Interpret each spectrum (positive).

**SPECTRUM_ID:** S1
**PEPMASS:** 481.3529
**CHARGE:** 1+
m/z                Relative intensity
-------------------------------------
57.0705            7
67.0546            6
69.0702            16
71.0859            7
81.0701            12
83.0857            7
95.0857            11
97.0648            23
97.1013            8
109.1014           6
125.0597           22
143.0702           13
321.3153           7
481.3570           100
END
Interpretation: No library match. Formula candidates: C28H49O6+ (score 0.76, explains 88%). If right, neutral C28H48O6, [M+H]+. Under C28H49O6+: peaks explained: 321.3153 C22H41O+, 143.0702 C7H11O3+, 125.0597 C7H9O2+, 109.1014 C8H13+, 97.1013 C7H13+, 97.0648 C6H9O+, 95.0857 C7H11+, 83.0857 C6H11+, 81.0701 C6H9+, 71.0859 C5H11+, 69.0702 C5H9+, 67.0546 C5H7+, 57.0705 C4H9+. RT = 8.3 min

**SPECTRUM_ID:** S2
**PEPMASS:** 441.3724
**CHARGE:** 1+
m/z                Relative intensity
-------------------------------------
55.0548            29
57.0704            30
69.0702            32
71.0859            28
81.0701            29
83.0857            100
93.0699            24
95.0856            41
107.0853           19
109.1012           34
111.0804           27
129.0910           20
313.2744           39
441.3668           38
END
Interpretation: Best ion formula, uncertain: C30H49O2+. RT = 8.3 min.
Annotated peaks: 55.0548 C4H7+; 57.0704 C4H9+; 69.0702 C5H9+; 71.0859 C5H11+; 81.0701 C6H9+; 83.0857 C6H11+; 93.0699 C7H9+; 95.0856 C7H11+; 107.0853 C8H11+; 109.1012 C8H13+; 111.0804 C7H11O+; 129.0910 C7H13O2+

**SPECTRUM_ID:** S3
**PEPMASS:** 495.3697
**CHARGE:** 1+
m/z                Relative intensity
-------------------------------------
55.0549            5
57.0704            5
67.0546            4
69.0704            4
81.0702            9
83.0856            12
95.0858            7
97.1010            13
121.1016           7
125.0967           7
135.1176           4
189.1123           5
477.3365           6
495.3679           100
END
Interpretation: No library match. Formula: undetermined. Low-mass fragments fit 97.1010 C7H13+, 95.0858 C7H11+, 83.0856 C6H11+, 81.0702 C6H9+, 67.0546 C5H7+. RT = 8.3 min

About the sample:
Source given for the study: environmental samples
Acquired on: Q Exactive
Preparation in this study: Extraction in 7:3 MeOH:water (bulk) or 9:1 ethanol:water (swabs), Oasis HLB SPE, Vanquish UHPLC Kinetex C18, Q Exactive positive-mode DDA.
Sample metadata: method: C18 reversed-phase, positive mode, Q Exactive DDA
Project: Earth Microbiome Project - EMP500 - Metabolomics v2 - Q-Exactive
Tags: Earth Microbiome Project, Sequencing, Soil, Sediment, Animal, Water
